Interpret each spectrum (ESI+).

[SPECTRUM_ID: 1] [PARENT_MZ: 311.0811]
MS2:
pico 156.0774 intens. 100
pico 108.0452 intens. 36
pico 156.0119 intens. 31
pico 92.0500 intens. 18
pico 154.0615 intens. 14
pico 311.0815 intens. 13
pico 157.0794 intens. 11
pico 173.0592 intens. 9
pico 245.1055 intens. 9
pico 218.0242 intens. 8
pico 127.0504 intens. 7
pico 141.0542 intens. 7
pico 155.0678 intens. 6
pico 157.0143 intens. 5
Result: Likely Sulfadimethoxine, COc1cc(NS(=O)(=O)c2ccc(N)cc2)nc(OC)n1 (C12H14N4O4S, [M+H]+). Likely class: Benzene and substituted derivatives. Estimated probability 0.78. It comes off at 4.0 min.
Ranked candidates for C12H14N4O4S [M+H]+: Sulfadimethoxine, COc1cc(NS(=O)(=O)c2ccc(N)cc2)nc(OC)n1 (0.78); sulphamoprine, COc1cc(OC)nc(NS(=O)(=O)c2ccc(N)cc2)n1 (0.09); Sulfadoxine, COc1ncnc(NS(=O)(=O)c2ccc(N)cc2)c1OC (0.05); something else (0.08)
Peak assignments: m/z 311.0815 C12H15N4O4S+ precursor; m/z 218.0242 C6H8N3O4S+ (piece *S(=O)(=O)Nc1cc(OC)nc(OC)n1); m/z 156.0774 C6H10N3O2+ (piece *Nc1cc(OC)nc(OC)n1); m/z 156.0119 C6H6NO2S+ (piece *S(=O)(=O)c1ccc(N)cc1); m/z 154.0615 C6H8N3O2+ (piece *Nc1cc(OC)nc(OC)n1); m/z 141.0542 C7H9O3+; m/z 127.0504 C5H7N2O2+; m/z 108.0452 C6H6NO+; m/z 92.0500 C6H6N+ (piece *c1ccc(N)cc1)

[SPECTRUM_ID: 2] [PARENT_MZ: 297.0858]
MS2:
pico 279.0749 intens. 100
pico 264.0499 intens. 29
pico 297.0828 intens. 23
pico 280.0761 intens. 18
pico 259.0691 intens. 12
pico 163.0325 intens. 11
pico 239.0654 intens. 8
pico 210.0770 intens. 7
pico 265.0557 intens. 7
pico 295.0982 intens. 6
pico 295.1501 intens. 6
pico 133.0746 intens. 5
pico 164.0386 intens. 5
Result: [M+H]+ of C14H11F3N2O2: Flunixin, Cc1c(Nc2ncccc2C(=O)O)cccc1C(F)(F)F. Likely class: Benzene and substituted derivatives. A better scan would help confirm this. Estimated probability 0.91. It comes off at 4.9 min.
Ranked candidates for C14H11F3N2O2 [M+H]+: Flunixin, Cc1c(Nc2ncccc2C(=O)O)cccc1C(F)(F)F (0.91); something else (0.09)
Peak assignments: m/z 297.0828 C14H12F3N2O2+ precursor; m/z 279.0749 C14H10F3N2O+; m/z 264.0499 C13H7F3N2O+•; m/z 163.0325 C5H5F2N2O2+

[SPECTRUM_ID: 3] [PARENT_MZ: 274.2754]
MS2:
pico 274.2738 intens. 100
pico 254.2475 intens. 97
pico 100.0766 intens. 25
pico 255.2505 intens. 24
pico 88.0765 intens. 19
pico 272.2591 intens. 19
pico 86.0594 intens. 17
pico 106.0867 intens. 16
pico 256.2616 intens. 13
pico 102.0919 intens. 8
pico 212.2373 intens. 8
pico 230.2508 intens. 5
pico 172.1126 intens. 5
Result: Ion formula C16H36NO2+; adduct and structure open. It comes off at 5.4 min.

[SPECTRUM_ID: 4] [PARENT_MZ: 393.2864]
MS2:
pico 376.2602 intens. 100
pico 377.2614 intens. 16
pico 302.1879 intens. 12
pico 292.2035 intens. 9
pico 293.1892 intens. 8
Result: [M+NH4]+ of C21H33N3O3; best candidate, uncertain: CC(C)(C)C(=O)Nc1cc(NC(=O)C(C)(C)C)cc(NC(=O)C(C)(C)C)c1. Likely class: Benzene and substituted derivatives. Estimated probability 0.67. It comes off at 5.6 min.
Ranked candidates for C21H33N3O3 [M+NH4]+: CC(C)(C)C(=O)Nc1cc(NC(=O)C(C)(C)C)cc(NC(=O)C(C)(C)C)c1 (0.67); N-[3,5-bis(2-methylbutanoylamino)phenyl]-2-methylbutanamide, CCC(C)C(=O)Nc1cc(NC(=O)C(C)CC)cc(NC(=O)C(C)CC)c1 (0.05); something else (0.28)
Peak assignments: m/z 376.2602 C21H34N3O3+; m/z 302.1879 C19H26O3+•; m/z 292.2035 C16H26N3O2+

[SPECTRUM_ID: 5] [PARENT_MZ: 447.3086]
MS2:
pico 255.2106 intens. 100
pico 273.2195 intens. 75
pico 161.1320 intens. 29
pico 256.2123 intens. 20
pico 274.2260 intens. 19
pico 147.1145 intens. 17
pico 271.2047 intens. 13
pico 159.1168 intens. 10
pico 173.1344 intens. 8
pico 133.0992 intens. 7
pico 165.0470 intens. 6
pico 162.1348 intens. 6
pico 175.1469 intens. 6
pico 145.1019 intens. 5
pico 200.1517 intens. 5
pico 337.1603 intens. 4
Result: C27H43O5+; most likely C27H42O5 as [M+H]+. No structure assigned. A better scan would help confirm this. Estimated probability 0.86. It comes off at 6.8 min.
Ranked candidates for C27H42O5 [M+H]+: CC1COC2(OC3CC4C5CCC6CC(O)CCC6(C)C5CCC4(C)C3C2C)C(O)C1=O (0.09); CC1C2C(CC3C4CCC5CC(O)CCC5(C)C4CCC32C)OC12CCC(C(=O)O)CO2 (in silico) (0.06); something else (0.85)
Peak assignments: m/z 271.2047 C19H27O+; m/z 255.2106 C19H27+; m/z 161.1320 C12H17+; m/z 159.1168 C12H15+; m/z 145.1019 C11H13+

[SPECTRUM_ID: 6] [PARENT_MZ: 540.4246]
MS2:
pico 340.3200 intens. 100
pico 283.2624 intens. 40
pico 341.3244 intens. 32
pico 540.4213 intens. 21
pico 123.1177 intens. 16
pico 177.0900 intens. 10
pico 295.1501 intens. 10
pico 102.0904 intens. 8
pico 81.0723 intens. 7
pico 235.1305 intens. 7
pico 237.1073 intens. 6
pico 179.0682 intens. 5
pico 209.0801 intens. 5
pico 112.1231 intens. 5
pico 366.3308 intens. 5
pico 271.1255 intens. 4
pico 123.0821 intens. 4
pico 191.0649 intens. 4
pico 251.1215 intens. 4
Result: C31H58NO6+; most likely C31H57NO6 as [M+H]+. No structure assigned. Likely class: Fatty Acyls. Estimated probability 0.78. It comes off at 7.5 min.
Ranked candidates for C31H57NO6 [M+H]+: CCCCCCCCCCCCCCCC(=O)OCCN1C(C)(C)CC(OC(=O)CCC(=O)O)CC1(C)C (in silico) (0.23); something else (0.77)
Peak assignments: m/z 540.4213 C31H58NO6+ precursor; m/z 340.3200 C21H42NO2+; m/z 283.2624 C18H35O2+; m/z 209.0801 C11H13O4+; m/z 177.0900 C11H13O2+; m/z 123.1177 C9H15+; m/z 102.0904 C5H12NO+

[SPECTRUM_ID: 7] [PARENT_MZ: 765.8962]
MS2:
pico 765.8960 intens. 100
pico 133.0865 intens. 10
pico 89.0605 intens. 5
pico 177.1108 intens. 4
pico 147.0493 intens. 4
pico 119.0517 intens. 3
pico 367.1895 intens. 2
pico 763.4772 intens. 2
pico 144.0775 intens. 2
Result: By mass alone: 133.0865 C6H13O3+, 89.0605 C4H9O2+. It comes off at 7.7 min.

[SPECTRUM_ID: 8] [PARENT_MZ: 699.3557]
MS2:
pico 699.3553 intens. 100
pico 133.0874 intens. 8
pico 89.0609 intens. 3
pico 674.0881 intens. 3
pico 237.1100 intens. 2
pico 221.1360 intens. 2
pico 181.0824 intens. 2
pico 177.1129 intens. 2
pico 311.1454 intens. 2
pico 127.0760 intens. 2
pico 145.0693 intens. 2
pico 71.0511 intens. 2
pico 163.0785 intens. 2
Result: Best ion formula, uncertain: C33H56NaO14+. A better scan would help confirm this. It comes off at 7.7 min.

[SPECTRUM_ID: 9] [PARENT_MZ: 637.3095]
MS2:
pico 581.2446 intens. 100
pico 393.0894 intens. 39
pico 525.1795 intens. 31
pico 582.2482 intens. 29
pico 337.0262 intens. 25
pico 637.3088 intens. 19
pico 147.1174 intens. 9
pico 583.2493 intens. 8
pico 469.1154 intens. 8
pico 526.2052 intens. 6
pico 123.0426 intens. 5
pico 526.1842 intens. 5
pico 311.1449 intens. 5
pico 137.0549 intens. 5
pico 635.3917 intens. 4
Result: Mass differences fit C4H8 to 581.2446. By mass alone: 147.1174 C11H15+. It comes off at 8.2 min.

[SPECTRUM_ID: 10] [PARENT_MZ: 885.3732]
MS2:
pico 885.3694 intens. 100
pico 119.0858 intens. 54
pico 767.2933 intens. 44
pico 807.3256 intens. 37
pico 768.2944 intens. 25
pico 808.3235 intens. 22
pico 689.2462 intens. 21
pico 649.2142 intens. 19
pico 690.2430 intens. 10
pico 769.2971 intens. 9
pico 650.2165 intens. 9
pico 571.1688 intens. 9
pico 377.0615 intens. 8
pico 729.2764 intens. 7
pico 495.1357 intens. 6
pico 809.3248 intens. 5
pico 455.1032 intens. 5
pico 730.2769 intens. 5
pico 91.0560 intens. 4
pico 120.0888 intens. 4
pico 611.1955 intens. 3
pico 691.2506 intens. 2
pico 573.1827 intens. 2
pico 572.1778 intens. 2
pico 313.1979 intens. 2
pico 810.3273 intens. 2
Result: [M+H]+ of C53H58O8P2; best candidate, uncertain: CC(C)(c1ccccc1)c1ccc(OP2(=O)OCC3(CO2)COP(=O)(Oc2ccc(C(C)(C)c4ccccc4)cc2C(C)(C)c2ccccc2)OC3)c(C(C)(C)c2ccccc2)c1. Estimated probability 0.55. It comes off at 9.0 min.
Ranked candidates for C53H58O8P2 [M+H]+: CC(C)(c1ccccc1)c1ccc(OP2(=O)OCC3(CO2)COP(=O)(Oc2ccc(C(C)(C)c4ccccc4)cc2C(C)(C)c2ccccc2)OC3)c(C(C)(C)c2ccccc2)c1 (0.55); something else (0.45)
Peak assignments: m/z 885.3694 C53H59O8P2+ precursor; m/z 807.3256 C47H53O8P2+; m/z 729.2764 C41H47O8P2+; m/z 119.0858 C9H11+

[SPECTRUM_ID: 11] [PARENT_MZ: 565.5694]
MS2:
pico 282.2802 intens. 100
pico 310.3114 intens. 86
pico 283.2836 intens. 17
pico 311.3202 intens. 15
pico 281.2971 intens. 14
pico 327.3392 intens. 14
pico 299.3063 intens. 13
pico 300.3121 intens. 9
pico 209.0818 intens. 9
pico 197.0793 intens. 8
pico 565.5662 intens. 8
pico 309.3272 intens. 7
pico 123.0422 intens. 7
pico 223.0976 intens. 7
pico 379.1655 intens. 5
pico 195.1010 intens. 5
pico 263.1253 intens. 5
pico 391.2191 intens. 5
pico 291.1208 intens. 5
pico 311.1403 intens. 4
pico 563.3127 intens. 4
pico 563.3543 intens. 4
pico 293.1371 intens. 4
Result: [M+H]+ of C36H72N2O2; probably N-[2-(hexadecanoylamino)ethyl]octadecanamide, CCCCCCCCCCCCCCCCCC(=O)NCCNC(=O)CCCCCCCCCCCCCCC or a near isomer. Estimated probability 0.71. It comes off at 9.1 min.
Ranked candidates for C36H72N2O2 [M+H]+: N-[2-(hexadecanoylamino)ethyl]octadecanamide, CCCCCCCCCCCCCCCCCC(=O)NCCNC(=O)CCCCCCCCCCCCCCC (0.71); something else (0.29)
Peak assignments: m/z 565.5662 C36H73N2O2+ precursor; m/z 327.3392 C20H43N2O+; m/z 310.3114 C20H40NO+; m/z 309.3272 C20H41N2+; m/z 299.3063 C18H39N2O+; m/z 282.2802 C18H36NO+; m/z 281.2971 C18H37N2+

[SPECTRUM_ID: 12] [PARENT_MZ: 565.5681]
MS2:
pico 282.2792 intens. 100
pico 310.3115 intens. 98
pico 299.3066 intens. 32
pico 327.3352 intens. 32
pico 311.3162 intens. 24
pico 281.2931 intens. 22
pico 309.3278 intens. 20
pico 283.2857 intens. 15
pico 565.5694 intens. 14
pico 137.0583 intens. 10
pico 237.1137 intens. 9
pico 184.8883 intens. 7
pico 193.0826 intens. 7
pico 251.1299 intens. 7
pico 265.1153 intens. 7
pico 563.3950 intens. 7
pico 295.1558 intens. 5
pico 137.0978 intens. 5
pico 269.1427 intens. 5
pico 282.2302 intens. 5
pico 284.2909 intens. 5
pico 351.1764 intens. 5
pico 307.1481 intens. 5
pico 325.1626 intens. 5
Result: [M+H]+ of C36H72N2O2; probably N-[2-(hexadecanoylamino)ethyl]octadecanamide, CCCCCCCCCCCCCCCCCC(=O)NCCNC(=O)CCCCCCCCCCCCCCC or a near isomer. Estimated probability 0.72. It comes off at 9.1 min.
Ranked candidates for C36H72N2O2 [M+H]+: N-[2-(hexadecanoylamino)ethyl]octadecanamide, CCCCCCCCCCCCCCCCCC(=O)NCCNC(=O)CCCCCCCCCCCCCCC (0.72); something else (0.28)
Peak assignments: m/z 565.5694 C36H73N2O2+ precursor; m/z 327.3352 C20H43N2O+; m/z 310.3115 C20H40NO+; m/z 309.3278 C20H41N2+; m/z 299.3066 C18H39N2O+; m/z 282.2792 C18H36NO+

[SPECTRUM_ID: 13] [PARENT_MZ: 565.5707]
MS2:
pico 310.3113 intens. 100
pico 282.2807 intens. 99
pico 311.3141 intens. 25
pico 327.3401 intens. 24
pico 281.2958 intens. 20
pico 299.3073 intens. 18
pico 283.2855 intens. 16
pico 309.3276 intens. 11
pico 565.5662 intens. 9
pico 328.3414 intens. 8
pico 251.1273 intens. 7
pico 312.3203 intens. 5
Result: [M+H]+ of C36H72N2O2; probably N-[2-(hexadecanoylamino)ethyl]octadecanamide, CCCCCCCCCCCCCCCCCC(=O)NCCNC(=O)CCCCCCCCCCCCCCC or a near isomer. Estimated probability 0.72. It comes off at 9.2 min.
Ranked candidates for C36H72N2O2 [M+H]+: N-[2-(hexadecanoylamino)ethyl]octadecanamide, CCCCCCCCCCCCCCCCCC(=O)NCCNC(=O)CCCCCCCCCCCCCCC (0.72); something else (0.28)
Peak assignments: m/z 565.5662 C36H73N2O2+ precursor; m/z 310.3113 C20H40NO+; m/z 309.3276 C20H41N2+; m/z 299.3073 C18H39N2O+; m/z 282.2807 C18H36NO+; m/z 281.2958 C18H37N2+

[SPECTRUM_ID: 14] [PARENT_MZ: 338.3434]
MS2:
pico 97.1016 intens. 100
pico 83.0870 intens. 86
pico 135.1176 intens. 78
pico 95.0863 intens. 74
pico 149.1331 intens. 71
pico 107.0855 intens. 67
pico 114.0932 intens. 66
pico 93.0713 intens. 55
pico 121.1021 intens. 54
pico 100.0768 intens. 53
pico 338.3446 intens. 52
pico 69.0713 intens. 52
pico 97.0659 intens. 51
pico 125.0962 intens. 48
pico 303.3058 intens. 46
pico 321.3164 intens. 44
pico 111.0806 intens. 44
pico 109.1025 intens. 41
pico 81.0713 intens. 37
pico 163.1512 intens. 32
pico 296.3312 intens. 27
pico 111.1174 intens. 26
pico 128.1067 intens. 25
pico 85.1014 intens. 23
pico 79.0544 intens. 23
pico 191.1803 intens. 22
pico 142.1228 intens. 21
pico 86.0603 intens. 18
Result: C22H44NO+; most likely C22H43NO as [M+H]+. No structure assigned. Likely class: Fatty Acyls. Estimated probability 0.96. It comes off at 9.6 min.
Peak assignments: m/z 338.3446 C22H44NO+ precursor; m/z 321.3164 C22H41O+; m/z 303.3058 C22H39+; m/z 296.3312 C20H42N+; m/z 149.1331 C11H17+; m/z 142.1228 C8H16NO+; m/z 135.1176 C10H15+; m/z 128.1067 C7H14NO+; m/z 125.0962 C8H13O+; m/z 121.1021 C9H13+; m/z 111.1174 C8H15+; m/z 111.0806 C7H11O+; m/z 107.0855 C8H11+; m/z 100.0768 C5H10NO+; m/z 97.1016 C7H13+; m/z 97.0659 C6H9O+; m/z 95.0863 C7H11+; m/z 86.0603 C4H8NO+; m/z 85.1014 C6H13+; m/z 79.0544 C6H7+

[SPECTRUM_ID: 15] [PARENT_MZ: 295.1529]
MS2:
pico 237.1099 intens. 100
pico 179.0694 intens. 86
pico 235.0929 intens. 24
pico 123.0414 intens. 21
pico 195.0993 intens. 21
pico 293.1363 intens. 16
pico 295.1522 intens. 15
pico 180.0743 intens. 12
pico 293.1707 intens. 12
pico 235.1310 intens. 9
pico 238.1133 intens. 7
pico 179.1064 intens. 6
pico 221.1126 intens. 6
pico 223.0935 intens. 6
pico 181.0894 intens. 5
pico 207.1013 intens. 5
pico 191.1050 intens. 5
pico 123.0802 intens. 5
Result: Best ion formula, uncertain: C14H24NaO5+. Estimated probability 0.80. It comes off at 10.2 min.
Ranked candidates for C14H24O5 [M+Na]+: 1,2-bis[(4S)-2,2-dimethyl-1,3-dioxolan-4-yl]but-3-en-2-ol, C=CC(O)(CC1COC(C)(C)O1)C1COC(C)(C)O1 (0.16); something else (0.84)
Peak assignments: m/z 295.1522 C14H24NaO5+ precursor; m/z 237.1099 C11H18NaO4+; m/z 235.1310 C12H20NaO3+; m/z 235.0929 C11H16NaO4+; m/z 223.0935 C10H16NaO4+; m/z 207.1013 C12H15O3+; m/z 195.0993 C9H16NaO3+; m/z 191.1050 C10H16NaO2+; m/z 179.1064 C11H15O2+; m/z 123.0802 C8H11O+; m/z 123.0414 C5H8NaO2+

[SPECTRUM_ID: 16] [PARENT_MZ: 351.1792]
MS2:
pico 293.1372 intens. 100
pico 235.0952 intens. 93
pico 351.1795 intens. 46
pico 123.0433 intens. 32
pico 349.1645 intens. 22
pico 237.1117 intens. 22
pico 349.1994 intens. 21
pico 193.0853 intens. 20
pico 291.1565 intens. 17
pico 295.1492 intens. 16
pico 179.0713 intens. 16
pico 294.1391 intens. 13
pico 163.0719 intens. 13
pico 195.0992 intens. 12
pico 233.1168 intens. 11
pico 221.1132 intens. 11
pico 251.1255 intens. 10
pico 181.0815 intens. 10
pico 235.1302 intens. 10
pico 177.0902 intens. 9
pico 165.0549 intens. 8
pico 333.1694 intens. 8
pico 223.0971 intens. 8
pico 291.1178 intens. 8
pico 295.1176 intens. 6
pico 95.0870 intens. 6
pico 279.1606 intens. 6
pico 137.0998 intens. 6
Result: C17H28NaO6+; most likely C17H28O6 as [M+Na]+. No structure assigned. Estimated probability 0.83. It comes off at 10.2 min.
Peak assignments: m/z 351.1795 C17H28NaO6+ precursor; m/z 333.1694 C17H26NaO5+; m/z 295.1176 C13H20NaO6+; m/z 291.1565 C15H24NaO4+; m/z 279.1606 C16H23O4+; m/z 251.1255 C12H20NaO4+; m/z 237.1117 C13H17O4+; m/z 235.1302 C12H20NaO3+; m/z 235.0952 C11H16NaO4+; m/z 233.1168 C14H17O3+; m/z 223.0971 C12H15O4+; m/z 195.0992 C9H16NaO3+; m/z 193.0853 C11H13O3+; m/z 179.0713 C10H11O3+; m/z 177.0902 C11H13O2+; m/z 165.0549 C9H9O3+; m/z 123.0433 C7H7O2+

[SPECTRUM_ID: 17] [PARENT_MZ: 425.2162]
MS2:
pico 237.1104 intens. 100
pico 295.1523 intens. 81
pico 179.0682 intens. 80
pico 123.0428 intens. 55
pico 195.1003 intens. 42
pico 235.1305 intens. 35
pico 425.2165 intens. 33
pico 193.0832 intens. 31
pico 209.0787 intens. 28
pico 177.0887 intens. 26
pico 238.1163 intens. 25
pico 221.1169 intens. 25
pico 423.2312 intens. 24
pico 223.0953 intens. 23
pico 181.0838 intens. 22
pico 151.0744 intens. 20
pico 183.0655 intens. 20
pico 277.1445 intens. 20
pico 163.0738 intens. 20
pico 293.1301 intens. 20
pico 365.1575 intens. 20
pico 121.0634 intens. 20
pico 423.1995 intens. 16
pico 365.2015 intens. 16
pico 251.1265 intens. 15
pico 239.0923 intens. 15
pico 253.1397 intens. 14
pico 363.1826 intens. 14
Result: C20H34NaO8+; most likely C20H34O8 as [M+Na]+. No structure assigned. Estimated probability 0.89. It comes off at 10.4 min.
Peak assignments: m/z 425.2165 C20H34NaO8+ precursor; m/z 365.1575 C17H26NaO7+; m/z 253.1397 C12H22NaO4+; m/z 239.0923 C12H15O5+; m/z 237.1104 C11H18NaO4+; m/z 235.1305 C12H20NaO3+; m/z 221.1169 C13H17O3+; m/z 209.0787 C9H14NaO4+; m/z 195.1003 C9H16NaO3+; m/z 193.0832 C9H14NaO3+; m/z 183.0655 C9H11O4+; m/z 181.0838 C8H14NaO3+; m/z 179.0682 C8H12NaO3+; m/z 177.0887 C9H14NaO2+; m/z 163.0738 C8H12NaO2+; m/z 123.0428 C5H8NaO2+; m/z 121.0634 C6H10NaO+

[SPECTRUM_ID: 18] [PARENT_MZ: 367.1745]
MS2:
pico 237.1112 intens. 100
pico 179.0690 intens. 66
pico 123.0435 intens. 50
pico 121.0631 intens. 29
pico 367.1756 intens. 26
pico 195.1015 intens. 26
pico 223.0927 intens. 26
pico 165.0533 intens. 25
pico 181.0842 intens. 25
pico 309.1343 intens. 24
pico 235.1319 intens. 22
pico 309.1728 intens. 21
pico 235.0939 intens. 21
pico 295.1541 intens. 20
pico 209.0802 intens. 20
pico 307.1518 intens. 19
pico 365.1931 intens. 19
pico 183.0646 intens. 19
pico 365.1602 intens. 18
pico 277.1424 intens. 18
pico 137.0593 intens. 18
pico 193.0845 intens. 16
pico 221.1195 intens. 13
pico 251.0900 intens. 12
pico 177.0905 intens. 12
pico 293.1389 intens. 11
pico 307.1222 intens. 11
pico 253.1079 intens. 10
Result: C17H28NaO7+; most likely C17H28O7 as [M+Na]+. No structure assigned. A better scan would help confirm this. Estimated probability 0.74. It comes off at 10.5 min.
Peak assignments: m/z 367.1756 C17H28NaO7+ precursor; m/z 307.1518 C15H24NaO5+; m/z 295.1541 C16H23O5+; m/z 293.1389 C16H21O5+; m/z 253.1079 C13H17O5+; m/z 251.0900 C11H16NaO5+; m/z 235.1319 C12H20NaO3+; m/z 235.0939 C11H16NaO4+; m/z 209.0802 C11H13O4+; m/z 195.1015 C11H15O3+; m/z 193.0845 C9H14NaO3+; m/z 183.0646 C9H11O4+; m/z 181.0842 C8H14NaO3+; m/z 179.0690 C8H12NaO3+; m/z 177.0905 C11H13O2+; m/z 165.0533 C7H10NaO3+; m/z 137.0593 C8H9O2+; m/z 123.0435 C7H7O2+; m/z 121.0631 C6H10NaO+

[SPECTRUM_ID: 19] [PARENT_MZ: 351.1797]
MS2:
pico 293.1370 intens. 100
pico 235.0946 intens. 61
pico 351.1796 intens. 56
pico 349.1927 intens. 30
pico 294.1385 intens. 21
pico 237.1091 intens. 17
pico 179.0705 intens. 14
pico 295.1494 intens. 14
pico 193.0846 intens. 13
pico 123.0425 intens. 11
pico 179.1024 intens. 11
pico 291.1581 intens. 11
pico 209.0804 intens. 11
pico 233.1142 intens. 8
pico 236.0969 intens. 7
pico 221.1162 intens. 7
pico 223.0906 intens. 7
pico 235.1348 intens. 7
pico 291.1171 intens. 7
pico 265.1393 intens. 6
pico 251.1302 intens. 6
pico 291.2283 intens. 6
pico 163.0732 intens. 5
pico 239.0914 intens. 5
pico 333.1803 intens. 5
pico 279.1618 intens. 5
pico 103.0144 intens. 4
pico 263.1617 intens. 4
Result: C17H28NaO6+; most likely C17H28O6 as [M+Na]+. No structure assigned. Estimated probability 0.82. It comes off at 10.8 min.
Peak assignments: m/z 351.1796 C17H28NaO6+ precursor; m/z 291.1581 C15H24NaO4+; m/z 263.1617 C14H24NaO3+; m/z 239.0914 C12H15O5+; m/z 237.1091 C11H18NaO4+; m/z 235.0946 C11H16NaO4+; m/z 233.1142 C12H18NaO3+; m/z 209.0804 C11H13O4+; m/z 193.0846 C9H14NaO3+; m/z 179.0705 C10H11O3+; m/z 163.0732 C8H12NaO2+; m/z 123.0425 C5H8NaO2+

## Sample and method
Species: Diceros bicornis
MS platform: maXis
Preparation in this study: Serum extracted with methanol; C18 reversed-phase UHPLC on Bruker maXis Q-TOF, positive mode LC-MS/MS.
Run details: extract: methanol; treatment: undigested; material: serum
Data set: SD Zoo - Rhino serum - 2020
